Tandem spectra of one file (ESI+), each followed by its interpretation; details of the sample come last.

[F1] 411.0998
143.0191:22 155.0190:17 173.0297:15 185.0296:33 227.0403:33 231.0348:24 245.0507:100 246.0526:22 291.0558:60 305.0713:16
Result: Losses from the precursor: C6H12O6 to 231.0348. Tentative formulas, best first: C12H19N4O12+, score 0.23. Elutes at 0.3 min.

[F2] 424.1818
85.0285:9[C4H5O2+] 149.0599:12[C9H9O2+] 167.0706:100[C9H11O3+] 168.0739:9 177.0549:65[C10H9O3+] 193.0031:16 209.0814:56[C11H13O4+] 227.0917:85[C11H15O5+] 228.0955:14 293.0191:17
Result: Tentatively COc1cc(C(O)C(CO)OC2OC(CO)C(O)C(O)C2O)cc(OC)c1O or a related isomer (C17H26O11, [M+NH4]+). (p = 0.51). Elutes at 0.4 min.
Ranked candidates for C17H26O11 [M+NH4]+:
COc1cc(C(O)C(O)CO)cc(OC)c1OC1OC(CO)C(O)C(O)C1O: 0.15
COc1cc(C(O)C(CO)OC2OC(CO)C(O)C(O)C2O)cc(OC)c1O: 0.13
COc1cc(C(OC2OC(CO)C(O)C(O)C2O)C(O)CO)cc(OC)c1O: 0.12
COc1cc(C(O)C(O)COC2OC(CO)C(O)C(O)C2O)cc(OC)c1O: 0.03
none of these: 0.57

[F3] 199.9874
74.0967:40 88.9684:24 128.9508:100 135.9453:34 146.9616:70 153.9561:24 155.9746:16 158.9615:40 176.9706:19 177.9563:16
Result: Probably not a sample metabolite as such: iron adduct ion, FeC5H8N2O3+. (p = 0.95). Elutes at 0.1 min.

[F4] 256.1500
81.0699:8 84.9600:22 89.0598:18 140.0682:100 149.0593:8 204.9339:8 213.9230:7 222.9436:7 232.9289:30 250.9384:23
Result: Low-mass fragments fit 89.0598 C4H9O2+. Commonly read as 89.0598 (polyethylene glycol unit), though other structures fit. Elutes at 0.1 min.

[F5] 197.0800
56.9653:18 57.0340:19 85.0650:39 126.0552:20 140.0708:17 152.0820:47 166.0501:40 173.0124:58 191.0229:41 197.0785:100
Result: Tentative composition C8H14NaO4+. A better scan would help confirm this. Elutes at 0.5 min.

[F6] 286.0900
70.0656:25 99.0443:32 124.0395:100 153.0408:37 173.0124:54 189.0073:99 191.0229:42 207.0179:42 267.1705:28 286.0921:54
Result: Tentative composition C12H16NO7+. A better scan would help confirm this. Elutes at 0.4 min.

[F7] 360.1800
69.0339:8[C4H5O+] 85.0286:100[C4H5O2+] 91.0390:9[C3H7O3+] 97.0286:25[C5H5O2+] 105.0338:11[C7H5O+] 127.0392:49[C6H7O3+] 129.0184:7[C5H5O4+] 145.0498:78[C6H9O4+] 163.0605:14[C6H11O5+] 163.0756:25[C10H11O2+]
Result: Tentatively Di(propylene glycol) dibenzoate, CC(COCC(C)OC(=O)c1ccccc1)OC(=O)c1ccccc1 or a related isomer (C20H22O5, [M+NH4]+). Class: Benzene and substituted derivatives. A better scan would help confirm this. (p = 0.61). Elutes at 0.4 min.
Ranked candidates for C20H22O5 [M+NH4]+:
Di(propylene glycol) dibenzoate, CC(COCC(C)OC(=O)c1ccccc1)OC(=O)c1ccccc1: 0.29
2-(2-benzoyloxypropoxy)propyl benzoate, CC(COC(=O)c1ccccc1)OCC(C)OC(=O)c1ccccc1: 0.15
2-(1-benzoyloxypropan-2-yloxy)propyl benzoate, CC(COC(=O)c1ccccc1)OC(C)COC(=O)c1ccccc1: 0.08
3-(3-benzoyloxypropoxy)propyl benzoate, O=C(OCCCOCCCOC(=O)c1ccccc1)c1ccccc1: 0.04
none of these: 0.44

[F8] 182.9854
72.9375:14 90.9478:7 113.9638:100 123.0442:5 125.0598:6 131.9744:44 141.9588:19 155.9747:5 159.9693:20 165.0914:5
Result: Likely inorganic or metal-containing ion. (p = 0.80). Elutes at 0.1 min.

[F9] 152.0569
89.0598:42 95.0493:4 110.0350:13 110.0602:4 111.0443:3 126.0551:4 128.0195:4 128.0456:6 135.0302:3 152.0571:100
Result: The ion is C5H6N5O+. Elutes at 0.4 min.

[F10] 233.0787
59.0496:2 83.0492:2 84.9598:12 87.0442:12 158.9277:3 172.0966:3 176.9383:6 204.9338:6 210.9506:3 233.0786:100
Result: Likely inorganic or metal-containing ion. A better scan would help confirm this. (p = 0.78). Elutes at 0.2 min.

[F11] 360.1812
105.0336:42[C7H5O+] 129.0185:8[C5H5O4+] 149.0599:25[C9H9O2+] 163.0760:100[C10H11O2+] 164.0789:11 232.9269:7
Result: Tentatively Di(propylene glycol) dibenzoate, CC(COCC(C)OC(=O)c1ccccc1)OC(=O)c1ccccc1 (C20H22O5, [M+NH4]+). Class: Benzene and substituted derivatives. (p = 0.61). Elutes at 0.1 min.
Ranked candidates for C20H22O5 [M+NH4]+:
Di(propylene glycol) dibenzoate, CC(COCC(C)OC(=O)c1ccccc1)OC(=O)c1ccccc1: 0.61
2-(2-benzoyloxypropoxy)propyl benzoate, CC(COC(=O)c1ccccc1)OCC(C)OC(=O)c1ccccc1: 0.14
2-(1-benzoyloxypropan-2-yloxy)propyl benzoate, CC(COC(=O)c1ccccc1)OC(C)COC(=O)c1ccccc1: 0.06
3-(3-benzoyloxypropoxy)propyl benzoate, O=C(OCCCOCCCOC(=O)c1ccccc1)c1ccccc1: 0.04
none of these: 0.15

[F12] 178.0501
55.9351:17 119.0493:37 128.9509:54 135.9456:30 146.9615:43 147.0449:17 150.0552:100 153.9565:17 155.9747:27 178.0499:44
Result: Tentative composition C9H8NO3+. Elutes at 0.1 min.

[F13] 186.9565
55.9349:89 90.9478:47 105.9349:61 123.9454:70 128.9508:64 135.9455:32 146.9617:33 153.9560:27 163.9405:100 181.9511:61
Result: Likely inorganic or metal-containing ion. (p = 0.80). Elutes at 0.1 min.

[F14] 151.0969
56.9653:9 89.0599:100[C4H9O2+ (loss of C2H6O2)] 90.0630:5 105.0205:5 105.0336:7 106.0370:17 123.0805:7 124.0758:7 128.0193:9 134.0966:10
Result: C6H15O4+; most likely C6H14O4 as [M+H]+. No structure assigned. A better scan would help confirm this. (p = 0.87). Elutes at 0.4 min.
Ranked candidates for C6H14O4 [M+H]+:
Triethylene glycol, OCCOCCOCCO: 0.42
none of these: 0.58

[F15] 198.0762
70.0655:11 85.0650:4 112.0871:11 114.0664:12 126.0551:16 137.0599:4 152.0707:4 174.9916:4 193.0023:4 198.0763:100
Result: Probably not a sample metabolite as such: calcium adduct ion, CaC3H16N3O4+. (p = 0.56). Elutes at 0.4 min.

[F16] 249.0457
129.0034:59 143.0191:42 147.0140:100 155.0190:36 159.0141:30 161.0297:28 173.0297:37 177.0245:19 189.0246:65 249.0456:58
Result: Losses from the precursor: C2H4O2 to 189.0246. Tentative formulas, best first: C6H9N4O7+, score 0.16. Elutes at 0.3 min.

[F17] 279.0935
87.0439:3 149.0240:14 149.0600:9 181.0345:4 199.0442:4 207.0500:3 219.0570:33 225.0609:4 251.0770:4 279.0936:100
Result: The ion is C18H16OP+. A better scan would help confirm this. Elutes at 0.2 min.

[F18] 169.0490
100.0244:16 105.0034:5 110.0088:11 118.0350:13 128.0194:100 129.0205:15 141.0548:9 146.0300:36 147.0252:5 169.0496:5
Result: Tentative composition C8H9O4+. A better scan would help confirm this. Some main peaks are unassigned, so the spectrum may be mixed. Elutes at 0.2 min.

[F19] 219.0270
60.0813:10 73.0287:8[C3H5O2+] 85.0286:100[C4H5O2+] 144.1019:9 147.0140:8 159.0652:13 161.0294:6 191.0388:11 200.0441:8 219.0267:12[C6H12KO6+ precursor]
Result: Tentative composition C6H12KO6+. A better scan would help confirm this. (p = 0.76). Elutes at 0.3 min.

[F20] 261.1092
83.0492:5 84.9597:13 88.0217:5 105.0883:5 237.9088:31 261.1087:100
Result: Tentative composition C13H18NaO4+. Another ion of the same compound would help confirm this. Elutes at 0.1 min.

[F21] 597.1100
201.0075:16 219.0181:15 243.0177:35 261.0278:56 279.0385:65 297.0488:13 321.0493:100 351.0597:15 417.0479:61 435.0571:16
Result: Losses from the precursor: C6H10O5 to 435.0571, C6H12O6 to 417.0479. Elutes at 0.3 min.

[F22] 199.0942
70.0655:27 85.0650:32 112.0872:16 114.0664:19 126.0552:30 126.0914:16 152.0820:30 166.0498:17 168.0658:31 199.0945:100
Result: Low-mass fragments fit 70.0655 C4H8N+. Commonly read as 70.0655 (proline immonium), though other structures fit. Elutes at 0.4 min.

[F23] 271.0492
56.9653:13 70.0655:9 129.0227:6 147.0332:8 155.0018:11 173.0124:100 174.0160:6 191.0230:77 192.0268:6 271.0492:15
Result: Likely metal adduct ion. (p = 0.67). Elutes at 0.5 min.

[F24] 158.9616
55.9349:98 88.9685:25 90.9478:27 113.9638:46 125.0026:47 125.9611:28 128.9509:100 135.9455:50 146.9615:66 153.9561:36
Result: Likely inorganic or metal-containing ion. (p = 0.80). Elutes at 0.1 min.

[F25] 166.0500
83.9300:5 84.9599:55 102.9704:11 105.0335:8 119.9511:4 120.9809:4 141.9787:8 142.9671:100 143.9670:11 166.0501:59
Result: Tentative composition C8H8NO3+. A better scan would help confirm this. Some main peaks are unassigned, so the spectrum may be mixed. Elutes at 0.1 min.

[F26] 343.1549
105.0336:68[C7H5O+] 106.0372:5 163.0756:100[C10H11O2+] 164.0793:10
Result: Tentatively Di(propylene glycol) dibenzoate, CC(COCC(C)OC(=O)c1ccccc1)OC(=O)c1ccccc1 (C20H22O5, [M+H]+). Class: Benzene and substituted derivatives. (p = 0.61). Elutes at 0.1 min.
Ranked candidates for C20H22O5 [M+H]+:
Di(propylene glycol) dibenzoate, CC(COCC(C)OC(=O)c1ccccc1)OC(=O)c1ccccc1: 0.61
2-(2-benzoyloxypropoxy)propyl benzoate, CC(COC(=O)c1ccccc1)OCC(C)OC(=O)c1ccccc1: 0.11
3-(3-benzoyloxypropoxy)propyl benzoate, O=C(OCCCOCCCOC(=O)c1ccccc1)c1ccccc1: 0.10
2-(1-benzoyloxypropan-2-yloxy)propyl benzoate, CC(COC(=O)c1ccccc1)OC(C)COC(=O)c1ccccc1: 0.09
none of these: 0.09

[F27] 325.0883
85.0286:16[C4H5O2+] 97.0288:4[C5H5O2+] 109.0284:2[C6H5O2+] 127.0392:6[C6H7O3+] 145.0497:4[C6H9O4+] 162.0290:2[C7H7NaO3+•] 185.0423:2[C6H10NaO5+] 192.0768:6 194.1039:14 325.0896:100[C13H18NaO8+ precursor]
Result: C13H18NaO8+; most likely C13H18O8 as [M+Na]+. No structure assigned. A better scan would help confirm this. (p = 0.75). Elutes at 0.4 min.
Ranked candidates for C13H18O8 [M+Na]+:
Methoxybenzenediol + O-Hex, COc1cc(O)ccc1OC1OC(CO)C(O)C(O)C1O: 0.05
Tachioside, COc1cc(OC2OC(CO)C(O)C(O)C2O)ccc1O: 0.03
COc1cc(O)cc(OC2OC(CO)C(O)C(O)C2O)c1: 0.03
none of these: 0.89

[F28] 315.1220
90.9768:6 105.0335:18[C7H5O+ benzoyl] 149.0599:100[C9H9O2+] 150.0633:12 190.9888:4 200.9737:4 218.9841:31 219.9848:9
Result: [M+H]+ of C18H18O5, probably Diethylene glycol dibenzoate, O=C(OCCOCCOC(=O)c1ccccc1)c1ccccc1. A better scan would help confirm this. (p = 0.72). Elutes at 0.2 min.
Ranked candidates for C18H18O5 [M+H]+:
Diethylene glycol dibenzoate, O=C(OCCOCCOC(=O)c1ccccc1)c1ccccc1: 0.72
none of these: 0.28

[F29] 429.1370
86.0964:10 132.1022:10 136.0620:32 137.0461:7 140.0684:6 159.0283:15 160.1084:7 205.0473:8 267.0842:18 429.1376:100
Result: Losses from the precursor: C6H10O5 to 267.0842. Low-mass fragments fit 86.0964 C5H12N+. Commonly read as 86.0964 (leucine or isoleucine immonium), though other structures fit. Elutes at 0.4 min.

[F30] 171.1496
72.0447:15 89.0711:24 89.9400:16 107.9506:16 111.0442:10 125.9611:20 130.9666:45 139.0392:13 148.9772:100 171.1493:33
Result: Tentative composition C9H19N2O+. Some main peaks are unassigned, so the spectrum may be mixed. Elutes at 0.1 min.

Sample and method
Source: Homo sapiens
Instrument: Q Exactive
Method: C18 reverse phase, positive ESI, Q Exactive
Material: oral cavity swab
Time: day 2
Extract: ethanol-water (9:1)
Keywords: SEED, untargeted metabolomics, fecal
